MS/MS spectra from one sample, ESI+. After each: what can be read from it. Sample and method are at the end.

dict(spectrumId="S1", parentMz=434.0984, precursorCharge="1+", Mz=[70.0657,72.0814,74.0608,84.0815,86.0971,110.0717,116.0716,120.0808,129.1026,130.0860,136.0757,188.0709,199.7871,245.7577,272.0462,278.1735,294.1917,434.0987], rel=[28,18,7,16,27,9,7,9,14,6,11,12,6,6,100,7,8,89], ann=["C4H8N+","C4H10N+","C3H8NO+","C5H10N+","C5H12N+","C5H8N3+","C5H10NO2+","C8H10N+","C6H13N2O+","C6H12NO2+","C8H10NO+","","","","C11H11N3NaO2S+","","","C17H21N3NaO7S+ precursor"])
Interpretation: Likely formula C17H21N3O7S ([M+Na]+, ion C17H21N3NaO7S+). This ion alone may not settle the call. Retention 2.0 min.

dict(spectrumId="S2", parentMz=332.2183, precursorCharge="1+", Mz=[69.0707,70.0300,70.0658,72.0815,74.0608,84.0451,84.0817,84.9714,86.0969,88.0400,91.0478,101.0713,104.0538,110.0720,116.0715,120.0816,128.1068,129.1030,130.0863,142.1229,143.1185,162.0765,173.1284,187.1441,201.1234,215.1390,224.0005,225.8565,231.1713,267.9913,287.1194,329.7847], rel=[5,3,22,21,11,10,10,4,56,3,3,27,4,7,4,7,6,10,5,4,6,4,100,89,23,22,8,4,4,13,4,3], ann=["C5H9+","","C4H8N+","C4H10N+","C3H8NO+","C4H6NO+","C5H10N+","","C5H12N+","","","C4H9N2O+","","C5H8N3+","","C8H10N+","C7H14NO+","C6H13N2O+","C6H12NO2+","C8H16NO+","C7H15N2O+","","C8H17N2O2+","C9H19N2O2+","C9H17N2O3+","C10H19N2O3+","","","C11H23N2O3+","","",""])
Interpretation: Likely formula C15H29N3O5 ([M+H]+, ion C15H30N3O5+). Retention 1.9 min.
Chance of each structure for C15H29N3O5 [M+H]+: Thr-Val-Leu, CC(C)CC(NC(=O)C(NC(=O)C(N)C(C)O)C(C)C)C(=O)O (0.20) | Thr-Val-Ile, CCC(C)C(NC(=O)C(NC(=O)C(N)C(C)O)C(C)C)C(=O)O (0.14) | other (0.66)

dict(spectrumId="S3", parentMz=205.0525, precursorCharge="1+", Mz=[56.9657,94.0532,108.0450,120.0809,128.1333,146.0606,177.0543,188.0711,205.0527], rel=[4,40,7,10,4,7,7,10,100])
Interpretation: Ranked ion formulas (unconfirmed): C11H10ClN2+, score 0.94. If right, neutral C11H9ClN2, [M+H]+. Retention 1.9 min.

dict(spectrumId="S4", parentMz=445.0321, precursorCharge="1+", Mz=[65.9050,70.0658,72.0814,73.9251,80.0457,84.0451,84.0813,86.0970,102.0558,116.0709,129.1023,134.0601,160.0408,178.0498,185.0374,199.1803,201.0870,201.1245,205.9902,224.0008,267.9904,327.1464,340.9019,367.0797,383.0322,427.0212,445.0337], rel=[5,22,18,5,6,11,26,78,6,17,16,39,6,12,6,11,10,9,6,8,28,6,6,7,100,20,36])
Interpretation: Low-mass fragments fit 129.1023 C6H13N2O+, 116.0709 C5H10NO2+, 86.0970 C5H12N+, 84.0813 C5H10N+, 72.0814 C4H10N+, 70.0658 C4H8N+. Commonly read as 86.0970 (leucine or isoleucine immonium), 84.0813 (lysine or pipecolate immonium), 70.0658 (proline immonium), though other structures fit. Retention 1.9 min.

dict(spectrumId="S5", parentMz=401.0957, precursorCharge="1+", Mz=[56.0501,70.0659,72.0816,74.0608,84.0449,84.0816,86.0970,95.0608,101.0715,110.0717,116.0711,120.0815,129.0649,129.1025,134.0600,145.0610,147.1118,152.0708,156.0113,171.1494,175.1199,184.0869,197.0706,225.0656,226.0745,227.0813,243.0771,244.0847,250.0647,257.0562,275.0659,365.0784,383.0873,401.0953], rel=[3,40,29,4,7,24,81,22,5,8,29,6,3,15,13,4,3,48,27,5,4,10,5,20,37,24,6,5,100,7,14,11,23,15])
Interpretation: Low-mass fragments fit 152.0708 C8H10NO2+, 129.1025 C6H13N2O+, 120.0815 C8H10N+, 116.0711 C5H10NO2+, 110.0717 C5H8N3+, 95.0608 C5H7N2+, 86.0970 C5H12N+, 84.0449 C4H6NO+. Commonly read as 86.0970 (leucine or isoleucine immonium), though other structures fit. Retention 2.0 min.

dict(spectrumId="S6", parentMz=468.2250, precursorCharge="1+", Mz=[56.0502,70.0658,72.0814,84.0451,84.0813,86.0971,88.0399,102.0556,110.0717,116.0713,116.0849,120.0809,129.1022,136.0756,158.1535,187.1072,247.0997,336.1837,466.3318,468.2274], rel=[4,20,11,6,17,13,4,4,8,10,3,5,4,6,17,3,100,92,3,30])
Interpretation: Losses from the precursor: C5H8O4 to 336.1837. Low-mass fragments fit 136.0756 C8H10NO+, 116.0713 C5H10NO2+, 110.0717 C5H8N3+, 86.0971 C5H12N+, 84.0813 C5H10N+, 84.0451 C4H6NO+, 72.0814 C4H10N+, 70.0658 C4H8N+. Commonly read as 84.0813 (lysine or pipecolate immonium), 70.0658 (proline immonium), though other structures fit. Retention 2.1 min.

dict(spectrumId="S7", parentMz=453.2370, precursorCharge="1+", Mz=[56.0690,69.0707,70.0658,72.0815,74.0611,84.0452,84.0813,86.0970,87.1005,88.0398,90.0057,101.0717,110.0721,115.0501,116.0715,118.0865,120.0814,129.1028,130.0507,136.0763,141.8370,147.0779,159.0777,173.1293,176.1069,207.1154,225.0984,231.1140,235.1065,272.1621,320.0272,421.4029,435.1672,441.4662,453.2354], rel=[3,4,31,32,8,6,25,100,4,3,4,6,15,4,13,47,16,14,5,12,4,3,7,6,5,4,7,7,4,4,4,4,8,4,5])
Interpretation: Low-mass fragments fit 173.1293 C8H17N2O2+, 136.0763 C8H10NO+, 129.1028 C6H13N2O+, 120.0814 C8H10N+, 118.0865 C5H12NO2+, 101.0717 C4H9N2O+, 86.0970 C5H12N+, 84.0813 C5H10N+, 70.0658 C4H8N+. Commonly read as 120.0814 (phenylalanine immonium), 86.0970 (leucine or isoleucine immonium), 84.0813 (lysine or pipecolate immonium), though other structures fit. Retention 2.1 min.

dict(spectrumId="S8", parentMz=396.2139, precursorCharge="1+", Mz=[55.0550,60.0450,70.0658,72.0815,74.0607,84.0450,84.0814,86.0970,101.0715,102.0557,104.0534,110.0715,116.0711,120.0811,128.0704,129.1025,136.0758,142.1227,143.1179,165.0548,182.0813,187.1442,215.1393], rel=[3,3,20,17,8,9,14,42,19,3,5,3,7,8,3,9,10,5,7,5,10,100,23], ann=["","","C4H8N+","C4H10N+","C3H8NO+","C4H6NO+","C5H10N+","C5H12N+","C4H9N2O+","","","","C5H10NO2+","C8H10N+","","C6H13N2O+","C8H10NO+","C8H16NO+","C7H15N2O+","C9H9O3+","C9H12NO3+","C9H19N2O2+","C10H19N2O3+"])
Interpretation: Likely formula C19H29N3O6 ([M+H]+, ion C19H30N3O6+). Likely class: Polypeptides. Retention 2.1 min.
Chance of each structure for C19H29N3O6 [M+H]+: Thr-Leu-Tyr, CC(C)CC(NC(=O)C(N)C(C)O)C(=O)NC(Cc1ccc(O)cc1)C(=O)O (0.27) | Thr-Ile-Tyr, CCC(C)C(NC(=O)C(N)C(C)O)C(=O)NC(Cc1ccc(O)cc1)C(=O)O (0.11) | other (0.62)

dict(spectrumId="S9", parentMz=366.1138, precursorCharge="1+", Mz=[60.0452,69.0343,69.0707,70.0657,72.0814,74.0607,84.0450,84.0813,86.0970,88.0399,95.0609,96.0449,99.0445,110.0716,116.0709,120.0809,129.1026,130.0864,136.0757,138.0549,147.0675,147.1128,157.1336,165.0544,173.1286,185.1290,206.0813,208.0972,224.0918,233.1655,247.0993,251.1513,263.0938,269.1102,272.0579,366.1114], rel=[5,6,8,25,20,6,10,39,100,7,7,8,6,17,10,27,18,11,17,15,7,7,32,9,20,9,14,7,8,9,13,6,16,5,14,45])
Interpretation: Ranked ion formulas (unconfirmed): C12H20N3O10+, score 0.71. If right, neutral C12H19N3O10, [M+H]+. If C12H20N3O10+: fragment formulas: 224.0918 C11H14NO4+, 208.0972 C11H14NO3+, 206.0813 C11H12NO3+, 185.1290 C9H17N2O2+, 173.1286 C8H17N2O2+, 165.0544 C9H9O3+, 157.1336 C8H17N2O+, 147.1128 C6H15N2O2+, 138.0549 C7H8NO2+, 136.0757 C8H10NO+, 130.0864 C6H12NO2+, 129.1026 C6H13N2O+, 120.0809 C8H10N+, 116.0709 C5H10NO2+, 110.0716 C5H8N3+, 99.0445 C5H7O2+, 96.0449 C5H6NO+, 95.0609 C5H7N2+, 88.0399 C3H6NO2+, 86.0970 C5H12N+, 84.0813 C5H10N+, 84.0450 C4H6NO+, 74.0607 C3H8NO+, 72.0814 C4H10N+, 70.0657 C4H8N+, 69.0707 C5H9+, 69.0343 C4H5O+, 60.0452 C2H6NO+. Retention 2.1 min.

dict(spectrumId="S10", parentMz=430.2658, precursorCharge="1+", Mz=[60.0451,70.0659,72.0814,74.0608,84.0452,84.0813,86.0970,101.0711,102.0551,110.0716,116.0708,120.0807,129.1024,130.0861,143.0818,147.0775,147.1129,171.1134,183.1118,197.1302,199.1819,202.0813,221.1289,228.1338,242.1478,244.1651,272.1618], rel=[5,32,61,8,12,35,100,6,10,13,20,10,28,5,6,7,11,8,7,8,8,6,10,10,10,6,5], ann=["C2H6NO+","C4H8N+","C4H10N+","C3H8NO+","C4H6NO+","C5H10N+","C5H12N+","C4H9N2O+","C4H8NO2+","C5H8N3+","C5H10NO2+","C8H10N+","C6H13N2O+","C6H12NO2+","C6H11N2O2+","C5H11N2O3+","C6H15N2O2+","C8H15N2O2+","","","","","C12H17N2O2+","C10H18N3O3+","","C11H22N3O3+","C12H22N3O4+"])
Interpretation: Likely formula C19H35N5O6 ([M+H]+, ion C19H36N5O6+). Likely class: Carboxylic acids and derivatives. A better scan would help confirm this. Retention 2.0 min.

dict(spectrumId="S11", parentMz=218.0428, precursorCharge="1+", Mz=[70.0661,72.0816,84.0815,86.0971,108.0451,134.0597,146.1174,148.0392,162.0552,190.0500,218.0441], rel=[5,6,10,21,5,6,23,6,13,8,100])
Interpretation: Composition C9H9NNaO4+; not identified further. This ion alone may not settle the call. Retention 1.9 min.

dict(spectrumId="S12", parentMz=378.1945, precursorCharge="1+", Mz=[70.0659,72.0814,84.0814,86.0970,87.0446,179.0373,191.0370,200.1644,247.0996,378.1945], rel=[4,4,5,5,19,5,4,9,100,53], ann=["C4H8N+","","C5H10N+","C5H12N+","C4H7O2+","C9H8ClN2+","","C11H22NO2+","C14H16ClN2+","C20H29ClN3O2+ precursor"])
Interpretation: [M+H]+ of C20H28ClN3O2, probably CCN(CCCC(C)Nc1ccnc2cc(Cl)ccc12)CCOC(C)=O. Likely class: Quinolines and derivatives. Retention 2.1 min.
Chance of each structure for C20H28ClN3O2 [M+H]+: CCN(CCCC(C)Nc1ccnc2cc(Cl)ccc12)CCOC(C)=O (0.71) | other (0.29)

dict(spectrumId="S13", parentMz=318.2021, precursorCharge="1+", Mz=[60.0451,70.0658,72.0814,84.0449,84.0814,86.0970,87.0559,110.0711,114.0916,118.0861,120.0807,128.1075,129.1024,130.0863,132.1021,136.0757,137.0792,159.1128,173.1285,187.1076,201.1235,231.1710], rel=[12,4,26,5,8,46,16,3,9,4,4,4,5,3,6,26,20,95,100,21,15,4], ann=["C2H6NO+","C4H8N+","C4H10N+","C4H6NO+","C5H10N+","C5H12N+","C3H7N2O+","","C6H12NO+","C5H12NO2+","C8H10N+","C7H14NO+","C6H13N2O+","","C6H14NO2+","C8H10NO+","","C7H15N2O2+","C8H17N2O2+","C8H15N2O3+","C9H17N2O3+","C11H23N2O3+ loss of C3H5NO2"])
Interpretation: [M+H]+ of C14H27N3O5; a weak lead is Ser-Val-Leu, CC(C)CC(NC(=O)C(NC(=O)C(N)CO)C(C)C)C(=O)O or something close to it. Likely class: Carboxylic acids and derivatives. Retention 2.0 min.
Chance of each structure for C14H27N3O5 [M+H]+: Ser-Val-Ile, CCC(C)C(NC(=O)C(NC(=O)C(N)CO)C(C)C)C(=O)O (0.20) | Ser-Val-Leu, CC(C)CC(NC(=O)C(NC(=O)C(N)CO)C(C)C)C(=O)O (0.15) | Ser-Leu-Val, CC(C)CC(NC(=O)C(N)CO)C(=O)NC(C(=O)O)C(C)C (0.07) | other (0.58)

dict(spectrumId="S14", parentMz=281.1488, precursorCharge="1+", Mz=[63.9724,69.0706,70.0658,72.0814,84.0812,86.0970,96.0448,110.0601,110.0718,112.1125,120.0807,129.1026,130.0864,136.0760,158.1175,199.9449,232.0590,235.1073,235.1436,245.0914,258.0358,263.1024,281.1494], rel=[3,6,14,20,24,27,38,5,6,6,10,7,6,10,9,5,6,5,13,33,8,45,100], ann=["","C5H9+","C4H8N+","C4H10N+","C5H10N+","C5H12N+","C5H6NO+","C6H8NO+","","C7H14N+","C8H10N+","C6H13N2O+","C6H12NO2+","C8H10NO+","C8H16NO2+","","","C12H15N2O3+ loss of C2H6O","C13H19N2O2+ loss of CH2O2","","","","C14H21N2O4+ precursor"])
Interpretation: Best ion formula, uncertain: C14H21N2O4+. A better scan would help confirm this. Retention 2.0 min.

dict(spectrumId="S15", parentMz=294.1546, precursorCharge="1+", Mz=[58.0660,69.0704,70.0658,72.0814,84.0448,84.0813,86.0970,114.1280,116.0706,120.0808,129.1025,143.1180,147.1128,181.0340,249.0968,258.0768,276.0525,276.0860,294.1544], rel=[12,6,11,13,4,21,17,98,4,6,11,4,8,58,45,6,4,8,100], ann=["C3H8N+","C5H9+","C4H8N+","C4H10N+","","C5H10N+","C5H12N+","C7H16N+","","C8H10N+","","","","C5H9O7+","C10H17O7+ loss of C2H7N","","","","C12H24NO7+ precursor"])
Interpretation: Best ion formula, uncertain: C12H24NO7+. The call may need more than this one scan. Retention 2.1 min.
Chance of each structure for C12H23NO7 [M+H]+: CC(C)CC(NC(C=O)C(O)C(O)C(O)CO)C(=O)O (0.28) | CC(C)CC(NCC(=O)C(O)C(O)C(O)CO)C(=O)O (0.04) | other (0.68)

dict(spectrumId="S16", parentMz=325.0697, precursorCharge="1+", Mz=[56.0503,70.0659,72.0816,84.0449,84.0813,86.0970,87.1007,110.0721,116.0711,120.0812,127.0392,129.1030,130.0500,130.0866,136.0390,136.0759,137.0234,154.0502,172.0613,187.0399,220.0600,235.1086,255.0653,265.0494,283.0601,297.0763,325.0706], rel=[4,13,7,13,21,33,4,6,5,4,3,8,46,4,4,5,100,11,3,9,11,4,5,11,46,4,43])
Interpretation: Ranked ion formulas (unconfirmed): C10H17N2O8S+, score 0.33; C13H14ClN4O4+, score 0.18. Losses from the precursor: C2H2O to 283.0601, C2H4O2 to 265.0494. Low-mass fragments fit 154.0502 C7H8NO3+, 130.0500 C5H8NO3+, 129.1030 C6H13N2O+, 86.0970 C5H12N+, 84.0813 C5H10N+, 84.0449 C4H6NO+. Commonly read as 86.0970 (leucine or isoleucine immonium), 84.0813 (lysine or pipecolate immonium), though other structures fit. Retention 2.0 min.

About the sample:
Source: Homo sapiens
Mass spectrometer: Q Exactive
Method: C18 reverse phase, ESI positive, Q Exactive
Material: feces
Extract: methanol-water (1:1)
Clinical group: rheumatoid arthritis
Treatment: anti-inflammatory diet
Time: visit T1
Dataset: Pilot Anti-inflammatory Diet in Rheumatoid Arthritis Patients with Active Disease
